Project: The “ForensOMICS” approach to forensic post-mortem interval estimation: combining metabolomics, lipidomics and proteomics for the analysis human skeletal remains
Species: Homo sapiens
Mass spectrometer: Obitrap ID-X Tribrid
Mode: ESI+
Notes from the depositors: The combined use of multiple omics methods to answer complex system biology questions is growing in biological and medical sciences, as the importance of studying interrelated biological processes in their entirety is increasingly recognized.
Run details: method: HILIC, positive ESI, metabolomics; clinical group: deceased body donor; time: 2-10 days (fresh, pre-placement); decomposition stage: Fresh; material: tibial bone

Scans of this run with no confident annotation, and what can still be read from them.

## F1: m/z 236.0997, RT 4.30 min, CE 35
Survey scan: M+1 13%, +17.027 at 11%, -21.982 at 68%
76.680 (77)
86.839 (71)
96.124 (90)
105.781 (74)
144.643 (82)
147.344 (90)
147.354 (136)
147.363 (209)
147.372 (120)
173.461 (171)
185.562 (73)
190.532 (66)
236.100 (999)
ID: Ion formula C9H15N3NaO3+; adduct and structure open. Another ion of the same compound would help confirm this.

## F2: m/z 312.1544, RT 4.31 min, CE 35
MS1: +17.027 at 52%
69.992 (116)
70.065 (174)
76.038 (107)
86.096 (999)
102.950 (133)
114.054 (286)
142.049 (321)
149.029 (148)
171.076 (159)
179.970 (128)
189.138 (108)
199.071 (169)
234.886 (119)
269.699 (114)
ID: Best ion formula, uncertain: C14H22N3O5+.
Annotated peaks: 69.992 = C2NO2+; 70.065 = C4H8N+; 86.096 = C5H12N+; 114.054 = C5H8NO2+; 142.049 = C6H8NO3+; 171.076 = C7H11N2O3+; 189.138 = C12H17N2+; 199.071 = C8H11N2O4+

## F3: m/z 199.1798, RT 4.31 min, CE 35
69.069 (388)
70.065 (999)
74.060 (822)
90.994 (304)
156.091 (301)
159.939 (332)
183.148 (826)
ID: Best ion formula, uncertain: C11H23N2O+.
Annotated peaks: 69.069 = C5H9+; 70.065 = C4H8N+; 74.060 = C3H8NO+; 183.148 = C10H19N2O+ (loss of CH4)

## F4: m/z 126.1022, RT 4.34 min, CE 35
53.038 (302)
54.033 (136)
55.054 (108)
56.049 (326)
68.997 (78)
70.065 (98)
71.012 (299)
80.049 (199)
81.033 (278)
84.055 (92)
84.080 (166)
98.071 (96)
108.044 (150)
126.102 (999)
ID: C6H12N3+; most likely C6H11N3 as [M+H]+. No structure assigned. The spectrum may be mixed.
Annotated peaks: 53.038 = C4H5+ (loss of C2H7N3); 54.033 = C3H4N+ (loss of C3H8N2); 55.054 = C4H7+ (loss of C2H5N3); 56.049 = C3H6N+ (loss of C3H6N2); 70.065 = C4H8N+ (loss of C2H4N2); 80.049 = C5H6N+ (loss of CH6N2); 84.055 = C3H6N3+ (loss of C3H6); 84.080 = C5H10N+ (loss of CH2N2); 98.071 = C4H8N3+ (loss of C2H4); 126.102 = C6H12N3+ precursor

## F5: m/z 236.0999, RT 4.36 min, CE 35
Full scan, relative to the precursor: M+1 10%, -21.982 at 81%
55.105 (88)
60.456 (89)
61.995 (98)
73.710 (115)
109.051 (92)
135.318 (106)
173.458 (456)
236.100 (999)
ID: Ion formula C9H15N3NaO3+; adduct and structure open. Another ion of the same compound would help confirm this.

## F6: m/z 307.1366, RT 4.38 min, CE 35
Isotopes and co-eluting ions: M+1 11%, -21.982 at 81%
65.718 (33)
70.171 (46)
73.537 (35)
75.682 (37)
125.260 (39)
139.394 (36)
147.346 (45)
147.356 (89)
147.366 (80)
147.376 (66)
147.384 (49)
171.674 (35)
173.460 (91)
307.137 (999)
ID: Best ion formula, uncertain: C12H20N4NaO4+. This scan alone may not settle the call.

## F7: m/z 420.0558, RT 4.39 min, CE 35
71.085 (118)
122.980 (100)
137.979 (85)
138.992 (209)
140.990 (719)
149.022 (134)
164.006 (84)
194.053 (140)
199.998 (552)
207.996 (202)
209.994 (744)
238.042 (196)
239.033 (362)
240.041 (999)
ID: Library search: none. Formula: undetermined.

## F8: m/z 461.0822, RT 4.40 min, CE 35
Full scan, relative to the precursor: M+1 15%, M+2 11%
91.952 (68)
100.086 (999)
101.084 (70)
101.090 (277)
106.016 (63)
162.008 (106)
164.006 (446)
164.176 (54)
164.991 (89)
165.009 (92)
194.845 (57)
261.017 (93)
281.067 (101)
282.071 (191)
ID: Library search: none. Ranked ion formulas (unconfirmed): C17H19N4NaO8P+ (score 0.14, explains 70%).

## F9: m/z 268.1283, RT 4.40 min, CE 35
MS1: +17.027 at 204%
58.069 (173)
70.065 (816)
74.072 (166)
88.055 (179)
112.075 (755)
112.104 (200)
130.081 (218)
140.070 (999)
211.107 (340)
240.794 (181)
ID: Best ion formula, uncertain: C12H18N3O4+.
Annotated peaks: 70.065 = C4H8N+; 112.075 = C6H10NO+; 140.070 = C7H10NO2+; 211.107 = C10H15N2O3+ (loss of C2H3NO)

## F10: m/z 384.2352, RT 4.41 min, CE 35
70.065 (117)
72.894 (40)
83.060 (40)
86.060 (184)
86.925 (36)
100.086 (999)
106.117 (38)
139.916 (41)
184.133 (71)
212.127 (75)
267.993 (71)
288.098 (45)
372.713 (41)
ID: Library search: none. Formula: undetermined. The spectrum may be mixed.

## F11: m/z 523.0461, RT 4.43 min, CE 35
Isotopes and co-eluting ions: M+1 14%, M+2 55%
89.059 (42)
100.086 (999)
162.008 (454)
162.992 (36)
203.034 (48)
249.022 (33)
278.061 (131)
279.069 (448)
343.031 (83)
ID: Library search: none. Ranked ion formulas (unconfirmed): C12H21N4O15P2+ (score 0.24, explains 100%).

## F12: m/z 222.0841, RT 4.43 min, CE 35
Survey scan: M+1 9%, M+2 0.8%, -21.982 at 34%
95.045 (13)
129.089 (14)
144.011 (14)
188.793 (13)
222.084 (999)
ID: Ion formula C8H13N3NaO3+; adduct and structure open. Another ion of the same compound would help confirm this.

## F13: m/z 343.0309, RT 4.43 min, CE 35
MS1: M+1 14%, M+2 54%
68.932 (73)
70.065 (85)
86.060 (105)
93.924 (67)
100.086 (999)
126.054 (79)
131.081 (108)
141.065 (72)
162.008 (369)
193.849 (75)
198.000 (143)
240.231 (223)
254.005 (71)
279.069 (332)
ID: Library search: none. Formula: undetermined.

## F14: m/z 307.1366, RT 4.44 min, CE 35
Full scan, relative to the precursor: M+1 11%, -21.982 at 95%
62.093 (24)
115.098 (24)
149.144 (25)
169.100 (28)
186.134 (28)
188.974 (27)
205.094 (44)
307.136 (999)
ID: Best ion formula, uncertain: C12H20N4NaO4+. This scan alone may not settle the call.

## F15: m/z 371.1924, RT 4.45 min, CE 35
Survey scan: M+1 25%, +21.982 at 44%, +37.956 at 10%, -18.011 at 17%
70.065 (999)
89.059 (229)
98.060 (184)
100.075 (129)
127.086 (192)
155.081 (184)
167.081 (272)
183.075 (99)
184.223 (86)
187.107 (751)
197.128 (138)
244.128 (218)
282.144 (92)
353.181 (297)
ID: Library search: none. Ranked ion formulas (unconfirmed): C16H27N4O6+ (score 0.50, explains 90%). Neutral losses: H2O to 353.181.
